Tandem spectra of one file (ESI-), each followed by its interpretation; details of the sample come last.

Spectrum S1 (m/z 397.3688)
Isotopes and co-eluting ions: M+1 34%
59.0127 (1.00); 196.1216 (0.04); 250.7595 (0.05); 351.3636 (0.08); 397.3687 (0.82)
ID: Ion formula C25H49O3-; adduct and structure open. Retention 19.2 min. Energy setting: 30.

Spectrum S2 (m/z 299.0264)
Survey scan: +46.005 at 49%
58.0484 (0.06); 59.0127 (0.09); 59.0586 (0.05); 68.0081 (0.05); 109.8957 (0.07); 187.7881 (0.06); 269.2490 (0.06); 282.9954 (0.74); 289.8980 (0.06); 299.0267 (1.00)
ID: Tentative formulas, best first: C9H7N4O8-, score 0.11. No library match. Retention 19.3 min. Energy setting: 30.

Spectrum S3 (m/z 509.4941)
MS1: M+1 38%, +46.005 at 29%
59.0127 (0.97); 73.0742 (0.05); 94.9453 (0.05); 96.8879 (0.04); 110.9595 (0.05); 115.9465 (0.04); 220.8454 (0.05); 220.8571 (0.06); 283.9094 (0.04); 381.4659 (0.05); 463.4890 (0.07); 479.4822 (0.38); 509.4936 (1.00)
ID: Tentative composition C33H65O3-. Retention 19.3 min. Energy setting: 30.

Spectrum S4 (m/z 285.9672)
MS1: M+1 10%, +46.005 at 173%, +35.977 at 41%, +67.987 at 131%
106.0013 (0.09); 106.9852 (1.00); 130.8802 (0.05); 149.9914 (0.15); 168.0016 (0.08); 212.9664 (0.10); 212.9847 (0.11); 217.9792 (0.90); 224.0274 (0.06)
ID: Reads as inorganic or metal-containing ion. Confidence 0.80. Retention 19.3 min. Energy setting: 30.

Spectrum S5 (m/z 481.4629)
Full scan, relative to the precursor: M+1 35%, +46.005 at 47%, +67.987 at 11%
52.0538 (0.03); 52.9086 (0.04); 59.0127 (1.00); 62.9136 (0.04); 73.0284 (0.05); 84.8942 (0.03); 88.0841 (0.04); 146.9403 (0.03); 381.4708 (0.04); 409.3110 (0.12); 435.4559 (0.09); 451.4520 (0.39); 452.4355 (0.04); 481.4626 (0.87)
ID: Ion formula C31H61O3-; adduct and structure open. Retention 19.3 min. Energy setting: 30.

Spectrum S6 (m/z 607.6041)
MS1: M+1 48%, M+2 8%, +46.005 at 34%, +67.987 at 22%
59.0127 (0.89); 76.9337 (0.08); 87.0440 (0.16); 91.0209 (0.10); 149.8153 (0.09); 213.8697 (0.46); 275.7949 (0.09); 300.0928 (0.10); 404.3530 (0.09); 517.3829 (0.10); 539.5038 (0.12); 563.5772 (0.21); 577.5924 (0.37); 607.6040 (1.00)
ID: Tentative composition C40H79O3-. Retention 19.3 min. Energy setting: 30.

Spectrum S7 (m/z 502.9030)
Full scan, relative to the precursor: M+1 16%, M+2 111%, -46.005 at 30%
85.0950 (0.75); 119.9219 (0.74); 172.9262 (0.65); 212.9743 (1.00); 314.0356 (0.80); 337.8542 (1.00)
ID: Reads as inorganic or metal-containing ion. Confidence 0.65. Retention 19.3 min. Energy setting: 30.

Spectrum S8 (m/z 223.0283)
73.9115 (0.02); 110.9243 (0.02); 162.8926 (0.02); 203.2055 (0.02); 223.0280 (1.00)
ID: Reads as inorganic or metal-containing ion. Confidence 0.65. Retention 19.3 min. Energy setting: 30.

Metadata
Mass spectrometer: Thermo Q Exactive HF-X Orbitrap
Preparation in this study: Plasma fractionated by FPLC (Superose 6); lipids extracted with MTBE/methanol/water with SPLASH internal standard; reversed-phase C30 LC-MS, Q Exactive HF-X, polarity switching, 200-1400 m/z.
Run type: pooled QC
Method: reversed phase C30, polarity switching
Sample: sample source: Plasma VLDL Fraction; chromatography: Reversed phase; Thermo Accucore C30 (150 x 2.1 mm, 2.6 µm); material: Blood (plasma)
Study: Lipidomics characterization from plasma VLDL fractions isolated from human PNPLA3 wild type and human PNPLA3(I148M) knock in mice.
